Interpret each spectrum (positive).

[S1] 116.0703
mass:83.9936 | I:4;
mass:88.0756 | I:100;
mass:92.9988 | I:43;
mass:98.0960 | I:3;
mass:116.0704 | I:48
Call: Likely formula C5H9NO2 ([M+H]+, ion C5H10NO2+). tR 346 s.
Peak formulas, by exact mass: 116.0704 precursor | 88.0756 C4H10NO+ (loss of CO)

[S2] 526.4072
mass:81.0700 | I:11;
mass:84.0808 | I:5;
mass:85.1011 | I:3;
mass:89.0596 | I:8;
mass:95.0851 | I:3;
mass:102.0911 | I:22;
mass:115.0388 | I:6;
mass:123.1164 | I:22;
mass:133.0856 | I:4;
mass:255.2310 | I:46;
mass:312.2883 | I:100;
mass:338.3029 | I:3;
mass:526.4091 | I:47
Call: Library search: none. Formula candidates: C30H56NO6+ (96% of fragment height). If C30H56NO6+: peaks explained: 312.2883 C19H38NO2+, 255.2310 C16H31O2+, 123.1164 C9H15+, 115.0388 C5H7O3+, 81.0700 C6H9+. tR 350 s.

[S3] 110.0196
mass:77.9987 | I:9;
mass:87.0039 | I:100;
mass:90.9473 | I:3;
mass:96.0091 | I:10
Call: Reads as magnesium adduct ion (MgC2H4N3O+). tR 361 s.

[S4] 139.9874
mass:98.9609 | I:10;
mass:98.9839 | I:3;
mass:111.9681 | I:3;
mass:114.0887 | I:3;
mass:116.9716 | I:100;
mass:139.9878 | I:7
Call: Likely inorganic or metal-containing ion. A better scan would help confirm this. tR 375 s.

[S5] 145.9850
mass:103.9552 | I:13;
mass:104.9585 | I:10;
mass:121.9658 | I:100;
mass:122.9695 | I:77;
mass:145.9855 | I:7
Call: Likely inorganic or metal-containing ion. tR 364 s.

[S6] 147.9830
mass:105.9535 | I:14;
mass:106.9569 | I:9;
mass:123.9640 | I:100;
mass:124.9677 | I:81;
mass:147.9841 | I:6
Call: Likely inorganic or metal-containing ion. tR 354 s.

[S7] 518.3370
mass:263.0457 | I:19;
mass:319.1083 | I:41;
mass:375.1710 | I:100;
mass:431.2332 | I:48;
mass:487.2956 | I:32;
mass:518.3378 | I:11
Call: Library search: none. Formula candidates: C30H49NO4P+ (94% of fragment height). Precursor loses CH5N to 487.2956. tR 362 s.

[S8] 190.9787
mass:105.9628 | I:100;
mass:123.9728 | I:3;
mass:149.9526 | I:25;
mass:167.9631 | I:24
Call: Likely inorganic or metal-containing ion. tR 346 s.

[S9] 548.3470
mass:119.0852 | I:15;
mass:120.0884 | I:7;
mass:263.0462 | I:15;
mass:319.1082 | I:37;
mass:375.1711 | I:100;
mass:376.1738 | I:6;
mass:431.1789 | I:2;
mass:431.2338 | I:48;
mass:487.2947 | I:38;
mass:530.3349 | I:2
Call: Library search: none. Formula candidates: C31H51NO5P+ (73% of fragment height). Low-mass fragments fit 119.0852 C9H11+. tR 374 s.

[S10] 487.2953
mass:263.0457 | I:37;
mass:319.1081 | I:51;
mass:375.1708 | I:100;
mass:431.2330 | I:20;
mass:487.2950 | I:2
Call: [M+H]+ of C29H43O4P; best candidate, uncertain: CC(C)(C)c1cc2c(c(C(C)(C)C)c1)OP(=O)(O)Oc1c(cc(C(C)(C)C)cc1C(C)(C)C)C2. Class: Organic phosphoric acids and derivatives. tR 362 s.
Peak formulas, by exact mass: 487.2950 precursor | 431.2330 C25H36O4P+ (loss of C4H8) | 375.1708 C21H28O4P+ (loss of C8H16) | 319.1081 C17H20O4P+ (loss of C12H24) | 263.0457 C13H12O4P+
Chance of each structure for C29H43O4P [M+H]+: CC(C)(C)c1cc2c(c(C(C)(C)C)c1)OP(=O)(O)Oc1c(cc(C(C)(C)C)cc1C(C)(C)C)C2, p=54% | CC(C)(C)c1ccc2c(C(C)(C)C)c1Cc1c(C(C)(C)C)ccc(c1C(C)(C)C)OP(=O)(O)O2, p=4% | COP1(=O)Oc2c(cc(C(C)(C)C)cc2C(C)(C)C)-c2cc(C(C)(C)C)cc(C(C)(C)C)c2O1, p=4% | CC(C)(C)c1cc2c(c(C(C)(C)C)c1)Cc1c(cc(C(C)(C)C)cc1C(C)(C)C)OP(=O)(O)O2, p=4% | none of these, p=34%

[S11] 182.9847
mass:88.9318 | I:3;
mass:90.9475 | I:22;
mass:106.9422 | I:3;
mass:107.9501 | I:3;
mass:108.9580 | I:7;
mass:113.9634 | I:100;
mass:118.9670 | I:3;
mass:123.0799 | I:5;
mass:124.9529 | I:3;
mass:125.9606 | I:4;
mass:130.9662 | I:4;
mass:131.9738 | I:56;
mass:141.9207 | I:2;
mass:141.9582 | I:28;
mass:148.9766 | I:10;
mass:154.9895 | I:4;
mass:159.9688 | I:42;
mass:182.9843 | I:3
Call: Likely inorganic or metal-containing ion. tR 349 s.

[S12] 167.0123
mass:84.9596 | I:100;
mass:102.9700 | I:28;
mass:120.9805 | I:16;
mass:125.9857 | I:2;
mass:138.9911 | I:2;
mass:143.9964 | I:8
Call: Likely inorganic or metal-containing ion. tR 351 s.

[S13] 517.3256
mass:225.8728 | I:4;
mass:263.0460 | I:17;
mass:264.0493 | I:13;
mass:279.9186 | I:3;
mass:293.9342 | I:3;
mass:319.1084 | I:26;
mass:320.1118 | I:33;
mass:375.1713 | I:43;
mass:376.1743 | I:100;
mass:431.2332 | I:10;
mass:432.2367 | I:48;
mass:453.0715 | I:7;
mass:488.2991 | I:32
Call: Tentative composition C29H45N2O6+. Another ion of the same compound would help confirm this. tR 367 s.
Peak formulas, by exact mass: 488.2991 C28H42NO6+ (loss of CH3N) | 432.2367 C24H34NO6+ (loss of C5H11N) | 376.1743 C20H26NO6+ (loss of C9H19N) | 320.1118 C16H18NO6+ (loss of C13H27N) | 264.0493 C12H10NO6+

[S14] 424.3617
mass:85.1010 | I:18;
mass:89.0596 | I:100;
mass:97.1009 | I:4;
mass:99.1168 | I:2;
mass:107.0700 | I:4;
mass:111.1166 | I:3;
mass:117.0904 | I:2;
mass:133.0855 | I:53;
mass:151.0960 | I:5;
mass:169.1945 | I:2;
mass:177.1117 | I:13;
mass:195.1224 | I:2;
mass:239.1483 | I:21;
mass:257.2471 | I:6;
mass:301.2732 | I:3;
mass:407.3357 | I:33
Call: Likely Laureth-5, CCCCCCCCCCCCOCCOCCOCCOCCOCCO or a close isomer (C22H46O6, [M+NH4]+). Class: Organooxygen compounds. tR 349 s.
Peak formulas, by exact mass: 407.3357 C22H47O6+ (loss of NH3) | 239.1483 C10H23O6+ (loss of C12H27N) | 151.0960 C6H15O4+ | 85.1010 C6H13+
Chance of each structure for C22H46O6 [M+NH4]+: Laureth-5, CCCCCCCCCCCCOCCOCCOCCOCCOCCO, p=82% | none of these, p=18%

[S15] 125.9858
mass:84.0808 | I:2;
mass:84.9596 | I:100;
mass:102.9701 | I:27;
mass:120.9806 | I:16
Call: Reads as calcium adduct ion (CaC3H4NO2+). tR 346 s.

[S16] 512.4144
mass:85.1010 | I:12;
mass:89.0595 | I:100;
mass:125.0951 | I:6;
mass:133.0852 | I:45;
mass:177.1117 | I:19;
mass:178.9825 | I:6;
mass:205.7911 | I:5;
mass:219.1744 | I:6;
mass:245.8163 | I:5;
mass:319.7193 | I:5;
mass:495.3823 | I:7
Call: Tentatively Dodecylheptaglycol, CCCCCCCCCCCCOCCOCCOCCOCCOCCOCCOCCO or a related isomer (C26H54O8, [M+NH4]+). Class: Organooxygen compounds. tR 348 s.
Peak formulas, by exact mass: 219.1744 C15H23O+ | 177.1117 C8H17O4+ | 133.0852 C6H13O3+ | 125.0951 C8H13O+ | 89.0595 C4H9O2+ | 85.1010 C6H13+
Chance of each structure for C26H54O8 [M+NH4]+: Dodecylheptaglycol, CCCCCCCCCCCCOCCOCCOCCOCCOCCOCCOCCO, p=67% | none of these, p=33%

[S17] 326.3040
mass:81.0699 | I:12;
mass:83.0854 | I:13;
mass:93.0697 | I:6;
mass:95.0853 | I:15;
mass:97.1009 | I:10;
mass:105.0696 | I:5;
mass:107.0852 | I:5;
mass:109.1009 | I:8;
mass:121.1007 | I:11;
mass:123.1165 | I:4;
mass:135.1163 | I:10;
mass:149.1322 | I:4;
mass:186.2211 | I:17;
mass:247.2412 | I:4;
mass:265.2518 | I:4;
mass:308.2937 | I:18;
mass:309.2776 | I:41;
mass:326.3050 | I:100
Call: Tentatively the lipid NAE 18:1 (C20H39NO2, [M+H]+). tR 364 s.
Peak formulas, by exact mass: 326.3050 precursor | 309.2776 C20H37O2+ (loss of NH3) | 308.2937 C20H38NO+ (loss of H2O) | 265.2518 C18H33O+ (loss of C2H7NO) | 247.2412 C18H31+ (loss of C2H9NO2) | 186.2211 C12H28N+ (loss of C8H12O2) | 149.1322 C11H17+ (loss of C9H23NO2) | 135.1163 C10H15+ (loss of C10H25NO2) | 123.1165 C9H15+ | 121.1007 C9H13+ | 109.1009 C8H13+ | 107.0852 C8H11+ | 105.0696 C8H9+ | 97.1009 C7H13+ | 95.0853 C7H11+ | 93.0697 C7H9+ | 83.0854 C6H11+ | 81.0699 C6H9+

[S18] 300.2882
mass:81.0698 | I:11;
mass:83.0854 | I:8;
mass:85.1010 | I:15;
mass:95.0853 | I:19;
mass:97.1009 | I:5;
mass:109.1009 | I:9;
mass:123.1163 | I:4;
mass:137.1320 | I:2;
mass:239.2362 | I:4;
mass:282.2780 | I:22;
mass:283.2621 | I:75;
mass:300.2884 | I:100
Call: Likely Palmitoylethanolamide, CCCCCCCCCCCCCCCC(=O)NCCO or a close isomer (C18H37NO2, [M+H]+). Class: Organonitrogen compounds. tR 353 s.
Peak formulas, by exact mass: 300.2884 precursor | 283.2621 C18H35O2+ (loss of NH3) | 282.2780 C18H36NO+ (loss of H2O) | 239.2362 C16H31O+ (loss of C2H7NO) | 123.1163 C9H15+ (loss of C9H23NO2) | 109.1009 C8H13+ (loss of C10H25NO2) | 97.1009 C7H13+ | 95.0853 C7H11+ | 85.1010 C6H13+ | 83.0854 C6H11+ | 81.0698 C6H9+
Chance of each structure for C18H37NO2 [M+H]+: Palmitoylethanolamide, CCCCCCCCCCCCCCCC(=O)NCCO, p=76% | 2-aminoethyl hexadecanoate, CCCCCCCCCCCCCCCC(=O)OCCN, p=4% | none of these, p=20%

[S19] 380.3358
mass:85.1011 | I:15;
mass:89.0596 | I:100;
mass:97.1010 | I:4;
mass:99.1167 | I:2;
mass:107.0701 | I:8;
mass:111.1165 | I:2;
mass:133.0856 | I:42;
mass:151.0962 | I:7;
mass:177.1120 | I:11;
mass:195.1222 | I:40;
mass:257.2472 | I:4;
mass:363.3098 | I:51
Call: Likely 3,6,9,12-Tetraoxatetracosan-1-ol, CCCCCCCCCCCCOCCOCCOCCOCCO or a close isomer (C20H42O5, [M+NH4]+). Class: Organooxygen compounds. tR 350 s.
Peak formulas, by exact mass: 363.3098 C20H43O5+ (loss of NH3) | 195.1222 C8H19O5+ (loss of C12H27N) | 151.0962 C6H15O4+ | 107.0701 C4H11O3+ | 85.1011 C6H13+
Chance of each structure for C20H42O5 [M+NH4]+: 3,6,9,12-Tetraoxatetracosan-1-ol, CCCCCCCCCCCCOCCOCCOCCOCCO, p=83% | 2-[2-[2-[2-(3-methylundecoxy)ethoxy]ethoxy]ethoxy]ethanol, CCCCCCCCC(C)CCOCCOCCOCCOCCO, p=6% | none of these, p=11%

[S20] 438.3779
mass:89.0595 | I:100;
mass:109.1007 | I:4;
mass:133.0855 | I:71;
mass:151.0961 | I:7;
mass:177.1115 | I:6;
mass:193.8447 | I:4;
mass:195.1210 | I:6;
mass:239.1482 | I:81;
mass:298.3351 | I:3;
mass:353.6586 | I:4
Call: Likely formula C23H48O6 ([M+NH4]+, ion C23H52NO6+). Class: Organooxygen compounds. tR 365 s.
Peak formulas, by exact mass: 239.1482 C10H23O6+ (loss of C13H29N) | 151.0961 C6H15O4+
Chance of each structure for C23H48O6 [M+NH4]+: 2-[2-[2-[2-(2-tridecoxyethoxy)ethoxy]ethoxy]ethoxy]ethanol, CCCCCCCCCCCCCOCCOCCOCCOCCOCCO, p=13% | CCCCCCCCCCCC(C)OCCOCCOCCOCCOCCO (in silico), p=8% | CCCCCCCC(CCCCC)OCCOCCOCCOCCOCCO, p=3% | none of these, p=76%

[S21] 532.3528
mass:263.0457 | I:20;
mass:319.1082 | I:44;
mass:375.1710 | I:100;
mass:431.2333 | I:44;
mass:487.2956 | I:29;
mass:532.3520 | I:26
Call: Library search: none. Formula candidates: C31H51NO4P+ (100% of fragment height). Precursor loses C2H7N to 487.2956. tR 362 s.

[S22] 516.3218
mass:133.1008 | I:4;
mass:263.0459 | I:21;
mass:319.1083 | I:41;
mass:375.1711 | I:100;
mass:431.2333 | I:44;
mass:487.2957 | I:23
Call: Tentative composition C32H42N3O3+. A better scan would help confirm this. tR 363 s.

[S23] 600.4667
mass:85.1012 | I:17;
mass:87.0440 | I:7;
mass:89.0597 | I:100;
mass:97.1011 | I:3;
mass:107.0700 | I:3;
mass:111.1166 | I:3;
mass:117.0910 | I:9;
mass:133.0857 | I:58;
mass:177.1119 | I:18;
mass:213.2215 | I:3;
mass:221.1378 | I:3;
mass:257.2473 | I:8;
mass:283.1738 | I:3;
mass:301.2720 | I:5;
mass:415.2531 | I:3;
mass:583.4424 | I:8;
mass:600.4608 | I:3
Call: Tentatively CCCCCCCCCCOCC(C)OCC(C)OCCOCCOCCOCCOCCOCCOCCO or a related isomer (C30H62O10, [M+NH4]+). Class: Organooxygen compounds. tR 345 s.
Peak formulas, by exact mass: 600.4608 precursor | 583.4424 C30H63O10+ (loss of NH3) | 301.2720 C18H37O3+ | 257.2473 C16H33O2+ | 177.1119 C8H17O4+ | 133.0857 C6H13O3+ | 117.0910 C6H13O2+ | 89.0597 C4H9O2+ | 87.0440 C4H7O2+ | 85.1012 C6H13+
Chance of each structure for C30H62O10 [M+NH4]+: CCCCCCCCCCOCC(C)OCC(C)OCCOCCOCCOCCOCCOCCOCCO, p=50% | Polidocanol, CCCCCCCCCCCCOCCOCCOCCOCCOCCOCCOCCOCCOCCO, p=3% | none of these, p=47%

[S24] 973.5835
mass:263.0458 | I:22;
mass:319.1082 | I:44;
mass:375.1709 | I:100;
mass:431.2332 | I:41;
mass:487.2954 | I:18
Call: Tentative composition C58H87O8P2+. tR 363 s.
Peak formulas, by exact mass: 431.2332 C25H36O4P+ | 375.1709 C21H28O4P+ | 319.1082 C17H20O4P+ | 263.0458 C13H12O4P+
Chance of each structure for C29H43O4P [2M+H]+: CC(C)(C)c1cc2c(c(C(C)(C)C)c1)OP(=O)(O)Oc1c(cc(C(C)(C)C)cc1C(C)(C)C)C2, p=30% | none of these, p=70%

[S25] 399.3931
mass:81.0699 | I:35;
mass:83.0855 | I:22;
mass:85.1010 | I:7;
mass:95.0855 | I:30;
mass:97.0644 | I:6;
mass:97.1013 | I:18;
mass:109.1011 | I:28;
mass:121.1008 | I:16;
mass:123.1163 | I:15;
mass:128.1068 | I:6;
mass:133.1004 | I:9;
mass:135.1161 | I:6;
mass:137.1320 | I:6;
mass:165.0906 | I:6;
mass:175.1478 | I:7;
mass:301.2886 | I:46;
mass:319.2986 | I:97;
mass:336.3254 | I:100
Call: Tentative composition C24H51N2O2+. Another ion of the same compound would help confirm this. tR 357 s.
Peak formulas, by exact mass: 336.3254 C22H42NO+ (loss of C2H9NO) | 175.1478 C13H19+ | 137.1320 C10H17+ | 135.1161 C10H15+ | 133.1004 C10H13+ | 128.1068 C7H14NO+ | 123.1163 C9H15+ | 121.1008 C9H13+ | 109.1011 C8H13+ | 97.1013 C7H13+ | 97.0644 C6H9O+ | 95.0855 C7H11+ | 85.1010 C6H13+ | 83.0855 C6H11+ | 81.0699 C6H9+

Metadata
Sample origin: Homo sapiens
Instrument: Q Exactive
Extract: methanol-water (1:1)
Material: tooth powder
Clinical group: no disease reported
Method: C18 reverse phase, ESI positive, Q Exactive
Data set: phase2 1000 teeth
Keywords: Teeth, Stains
